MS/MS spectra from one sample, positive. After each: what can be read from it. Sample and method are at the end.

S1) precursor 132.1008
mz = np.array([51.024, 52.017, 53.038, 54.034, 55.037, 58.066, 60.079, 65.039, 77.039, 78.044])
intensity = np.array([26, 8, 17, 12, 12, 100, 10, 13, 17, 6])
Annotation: The ion is C6H14NO2+. This scan alone may not settle the call. Estimated probability 0.95. It comes off at 0.3 min.
Candidates, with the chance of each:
0.04 (3-hydroxy-2-oxopropyl)-trimethylazanium, C[N+](C)(C)CC(=O)CO as [M]+
0.04 Alanine betaine, CC(C(=O)[O-])[N+](C)(C)C as [M]+
0.03 (2-methoxy-2-oxoethyl)-trimethylazanium, COC(=O)C[N+](C)(C)C as [M]+
0.89 something else
Fragment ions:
51.024 C4H3+ (C2H11NO2 lost)
52.017 C3H2N+ (C3H12O2 lost)
53.038 C4H5+ (C2H9NO2 lost)
54.034 C3H4N+ (C3H10O2 lost)
58.066 C3H8N+ (C3H6O2 lost)
60.079 C3H10N+ (C3H4O2 lost)
65.039 C5H5+ (CH9NO2 lost)

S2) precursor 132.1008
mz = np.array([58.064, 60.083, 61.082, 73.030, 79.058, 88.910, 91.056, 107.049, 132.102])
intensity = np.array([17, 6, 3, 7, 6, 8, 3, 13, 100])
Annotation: The ion is C6H14NO2+. This scan alone may not settle the call. It comes off at 0.3 min.

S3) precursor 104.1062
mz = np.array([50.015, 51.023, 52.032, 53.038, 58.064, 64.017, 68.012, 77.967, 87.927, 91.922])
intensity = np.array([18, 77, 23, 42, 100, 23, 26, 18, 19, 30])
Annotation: Tentative composition C5H14NO+. This scan alone may not settle the call. It comes off at 0.4 min.

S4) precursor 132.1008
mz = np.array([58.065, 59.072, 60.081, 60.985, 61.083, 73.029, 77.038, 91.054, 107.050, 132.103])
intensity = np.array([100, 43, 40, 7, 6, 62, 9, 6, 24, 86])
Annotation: C6H14NO2+; most likely C6H13NO2 as [M+H]+. No structure assigned. Estimated probability 0.90. It comes off at 0.3 min.
Candidates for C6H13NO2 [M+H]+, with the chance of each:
0.55 Beta-alanine betaine, C[N+](C)(C)CCC(=O)[O-]
0.45 something else
Fragment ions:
58.065 C3H8N+ (C3H6O2 lost)
60.081 C3H10N+ (C3H4O2 lost)
73.029 C3H5O2+ (C3H9N lost)
132.103 C6H14NO2+ precursor

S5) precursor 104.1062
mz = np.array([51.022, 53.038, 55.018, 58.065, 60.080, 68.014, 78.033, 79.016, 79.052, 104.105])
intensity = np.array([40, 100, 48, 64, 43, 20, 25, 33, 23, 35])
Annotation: Tentative composition C5H14NO+. It comes off at 0.4 min.

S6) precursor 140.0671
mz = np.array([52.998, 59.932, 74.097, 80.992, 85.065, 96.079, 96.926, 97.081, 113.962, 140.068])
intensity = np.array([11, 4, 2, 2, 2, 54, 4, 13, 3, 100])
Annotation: C5H11NNaO2+; most likely C5H11NO2 as [M+Na]+. No structure assigned. This scan alone may not settle the call. Estimated probability 0.78. It comes off at 0.1 min.
Fragment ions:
52.998 CH2NaO+ (C4H9NO lost)
96.079 C4H11NNa+ (CO2 lost)
140.068 C5H11NNaO2+ precursor

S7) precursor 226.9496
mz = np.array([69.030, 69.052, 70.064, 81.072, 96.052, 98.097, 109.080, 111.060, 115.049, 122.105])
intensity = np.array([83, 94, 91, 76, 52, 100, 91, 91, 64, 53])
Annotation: Reads as inorganic or metal-containing ion. This scan alone may not settle the call. Estimated probability 0.75. It comes off at 0.4 min.

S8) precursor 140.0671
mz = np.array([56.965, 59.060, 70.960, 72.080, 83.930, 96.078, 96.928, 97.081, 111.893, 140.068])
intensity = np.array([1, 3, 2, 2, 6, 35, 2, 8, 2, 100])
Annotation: C5H11NNaO2+; most likely C5H11NO2 as [M+Na]+. No structure assigned. This scan alone may not settle the call. Estimated probability 0.78. It comes off at 0.1 min.
Fragment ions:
72.080 C4H10N+ (CHNaO2 lost)
96.078 C4H11NNa+ (CO2 lost)
140.068 C5H11NNaO2+ precursor

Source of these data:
Organism or sample type: Antarctic bacteria
MS platform: Agilent QTOF
This injection: treatment: untreated control; medium: M1
Data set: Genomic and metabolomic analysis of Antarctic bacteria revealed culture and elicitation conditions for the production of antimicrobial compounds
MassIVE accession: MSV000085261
